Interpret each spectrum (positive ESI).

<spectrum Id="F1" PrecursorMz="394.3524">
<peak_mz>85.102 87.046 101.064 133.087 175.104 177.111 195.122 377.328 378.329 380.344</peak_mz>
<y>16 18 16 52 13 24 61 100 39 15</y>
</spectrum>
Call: Ion C21H48NO5+, likely [M+NH4]+ of C21H44O5; structure open. This scan alone may not settle the call. (p = 0.74). Elutes at 7.0 min.
Peaks:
- 85.102: C6H13+
- 195.122: C8H19O5+ (loss of C13H29N)
- 377.328: C21H45O5+ (loss of NH3)

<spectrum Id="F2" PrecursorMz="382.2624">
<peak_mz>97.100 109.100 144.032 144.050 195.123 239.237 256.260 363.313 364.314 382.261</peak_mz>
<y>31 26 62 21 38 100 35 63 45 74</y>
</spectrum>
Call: Likely 2-hexadecanoyloxyethanesulfonic acid, CCCCCCCCCCCCCCCC(=O)OCCS(=O)(=O)O or a close isomer (C18H36O5S, [M+NH4]+). Elutes at 7.0 min.

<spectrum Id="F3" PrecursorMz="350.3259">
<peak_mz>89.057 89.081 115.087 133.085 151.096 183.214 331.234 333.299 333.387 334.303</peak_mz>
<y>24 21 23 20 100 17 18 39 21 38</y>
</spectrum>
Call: Best ion formula, uncertain: C19H44NO4+. Elutes at 7.0 min.

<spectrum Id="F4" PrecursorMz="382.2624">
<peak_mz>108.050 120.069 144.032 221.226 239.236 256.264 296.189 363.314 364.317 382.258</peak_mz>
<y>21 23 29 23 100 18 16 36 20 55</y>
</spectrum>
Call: No annotation. Elutes at 7.1 min.

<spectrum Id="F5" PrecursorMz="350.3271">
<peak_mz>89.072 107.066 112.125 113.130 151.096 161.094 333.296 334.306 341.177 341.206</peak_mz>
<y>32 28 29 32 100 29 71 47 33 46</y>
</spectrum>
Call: Best ion formula, uncertain: C19H44NO4+. Elutes at 7.1 min.

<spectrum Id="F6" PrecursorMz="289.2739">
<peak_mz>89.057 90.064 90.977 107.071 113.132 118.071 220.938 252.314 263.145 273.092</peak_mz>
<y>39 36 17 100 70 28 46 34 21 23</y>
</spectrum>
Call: The ion is C17H37O3+. This scan alone may not settle the call. Some main peaks are unassigned, so the spectrum may be mixed. Elutes at 7.3 min.

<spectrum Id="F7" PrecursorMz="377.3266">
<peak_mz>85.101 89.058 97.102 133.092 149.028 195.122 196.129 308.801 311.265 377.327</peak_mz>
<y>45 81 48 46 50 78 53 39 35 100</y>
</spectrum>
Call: Best ion formula, uncertain: C21H45O5+. This scan alone may not settle the call. Elutes at 7.3 min.

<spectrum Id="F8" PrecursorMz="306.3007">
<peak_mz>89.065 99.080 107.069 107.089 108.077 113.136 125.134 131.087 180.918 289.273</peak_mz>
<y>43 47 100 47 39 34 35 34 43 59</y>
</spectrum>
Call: Best ion formula, uncertain: C17H40NO3+. This ion alone may not settle the call. Some main peaks are unassigned, so the spectrum may be mixed. Elutes at 7.3 min.

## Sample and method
Organism or sample type: Homo sapiens
Acquired on: maXis
Sample: method: C18 positive ESI, maXis Q-TOF; clinical group: healthy; time: week 9; material: skin swab, Foot; treatment: personal products resumed
Title: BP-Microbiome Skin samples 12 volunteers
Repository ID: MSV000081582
